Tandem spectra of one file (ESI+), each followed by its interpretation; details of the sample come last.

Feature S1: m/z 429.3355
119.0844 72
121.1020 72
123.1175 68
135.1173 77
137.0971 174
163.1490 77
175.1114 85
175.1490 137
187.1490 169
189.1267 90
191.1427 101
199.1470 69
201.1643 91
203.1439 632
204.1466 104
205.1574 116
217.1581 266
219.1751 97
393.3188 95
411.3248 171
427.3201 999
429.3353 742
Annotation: The ion is C28H45O3+. It comes off at 384 s.
Fragment ions: 429.3353 = precursor | 411.3248 = C28H43O2+ (H2O lost) | 393.3188 = C28H41O+ (2 H2O lost) | 219.1751 = C15H23O+ | 217.1581 = C15H21O+ | 203.1439 = C14H19O+ | 201.1643 = C15H21+ | 191.1427 = C13H19O+ | 189.1267 = C13H17O+ | 187.1490 = C14H19+ | 175.1490 = C13H19+ | 175.1114 = C12H15O+ | 163.1490 = C12H19+ | 137.0971 = C9H13O+ | 135.1173 = C10H15+ | 123.1175 = C9H15+ | 121.1020 = C9H13+

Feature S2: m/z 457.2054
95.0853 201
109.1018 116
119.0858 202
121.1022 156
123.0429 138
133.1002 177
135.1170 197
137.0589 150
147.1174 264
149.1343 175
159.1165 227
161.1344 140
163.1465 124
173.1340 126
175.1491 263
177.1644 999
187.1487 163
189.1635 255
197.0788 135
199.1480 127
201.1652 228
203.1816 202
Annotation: Losses from the precursor: C12H20O10 to 133.1002. Small ions: 173.1340 C13H17+, 147.1174 C11H15+, 135.1170 C10H15+, 121.1022 C9H13+, 119.0858 C9H11+, 109.1018 C8H13+. It comes off at 340 s.

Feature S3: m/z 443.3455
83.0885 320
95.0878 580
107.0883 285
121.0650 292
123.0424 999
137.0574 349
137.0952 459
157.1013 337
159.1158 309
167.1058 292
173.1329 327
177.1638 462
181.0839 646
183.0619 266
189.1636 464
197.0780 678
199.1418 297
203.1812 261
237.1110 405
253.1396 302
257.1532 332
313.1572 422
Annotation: Small ions: 173.1329 C13H17+, 157.1013 C12H13+. It comes off at 451 s.

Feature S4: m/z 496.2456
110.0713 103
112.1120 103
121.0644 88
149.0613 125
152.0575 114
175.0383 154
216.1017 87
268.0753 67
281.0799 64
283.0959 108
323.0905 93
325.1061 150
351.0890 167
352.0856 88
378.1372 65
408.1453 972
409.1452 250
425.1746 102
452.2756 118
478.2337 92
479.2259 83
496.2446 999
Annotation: Ion C27H34N3O6+, likely [M+H]+ of C27H33N3O6; structure open. This scan alone may not settle the call. It comes off at 201 s.
Ranked candidates for C27H33N3O6 [M+H]+: COc1ccc2cc1Oc1cc(cc(OC)c1O)C=CC(=O)NCCCCNCCCNC(=O)C=C2 6% | COc1cc2ccc1Oc1cc(cc(OC)c1O)C=CC(=O)NCCCCNCCCNC(=O)C=C2 (in silico) 4% | COc1c2ccc(c1OC)Oc1cc(ccc1O)C=CC(=O)NCCCNCCCCNC(=O)C=C2 3% | none of these 87%
Fragment ions: 496.2446 = precursor | 478.2337 = C27H32N3O5+ (H2O lost) | 408.1453 = C23H22NO6+ (C4H12N2 lost) | 351.0890 = C20H15O6+ (C7H19N3 lost) | 268.0753 = C19H10NO+ | 216.1017 = C13H14NO2+ | 149.0613 = C9H9O2+ | 112.1120 = C7H14N+ | 110.0713 = C5H8N3+

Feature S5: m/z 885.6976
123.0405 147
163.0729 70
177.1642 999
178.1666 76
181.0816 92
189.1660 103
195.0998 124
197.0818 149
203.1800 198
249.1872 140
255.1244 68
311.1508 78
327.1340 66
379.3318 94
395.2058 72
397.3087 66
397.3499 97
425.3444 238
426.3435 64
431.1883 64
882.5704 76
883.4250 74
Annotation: Ion formula probably C58H93O6+. It comes off at 442 s.
Fragment ions: 431.1883 = C27H27O5+ | 425.3444 = C29H45O2+ | 397.3499 = C28H45O+ | 397.3087 = C27H41O2+ | 311.1508 = C16H23O6+ | 249.1872 = C16H25O2+ | 203.1800 = C15H23+ | 177.1642 = C13H21+

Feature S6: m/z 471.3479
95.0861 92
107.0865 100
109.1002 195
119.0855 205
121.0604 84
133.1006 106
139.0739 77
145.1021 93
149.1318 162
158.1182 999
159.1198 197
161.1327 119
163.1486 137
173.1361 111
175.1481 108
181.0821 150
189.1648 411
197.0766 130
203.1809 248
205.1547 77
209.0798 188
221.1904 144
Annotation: Ion C30H47O4+, likely [M+H]+ of C30H46O4; structure open. It comes off at 280 s.
Fragment ions: 221.1904 = C15H25O+ | 203.1809 = C15H23+ | 189.1648 = C14H21+ | 175.1481 = C13H19+ | 163.1486 = C12H19+ | 161.1327 = C12H17+ | 149.1318 = C11H17+ | 145.1021 = C11H13+ | 133.1006 = C10H13+ | 119.0855 = C9H11+ | 109.1002 = C8H13+ | 107.0865 = C8H11+ | 95.0861 = C7H11+

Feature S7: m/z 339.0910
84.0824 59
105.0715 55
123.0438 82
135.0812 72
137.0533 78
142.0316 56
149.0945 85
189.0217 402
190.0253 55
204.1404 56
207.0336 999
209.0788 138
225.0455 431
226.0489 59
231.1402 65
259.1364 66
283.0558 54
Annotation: Reads as siloxane background ion. It comes off at 234 s.

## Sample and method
Organism: Ceratotherium simum simum
Mass spectrometer: maXis
Preparation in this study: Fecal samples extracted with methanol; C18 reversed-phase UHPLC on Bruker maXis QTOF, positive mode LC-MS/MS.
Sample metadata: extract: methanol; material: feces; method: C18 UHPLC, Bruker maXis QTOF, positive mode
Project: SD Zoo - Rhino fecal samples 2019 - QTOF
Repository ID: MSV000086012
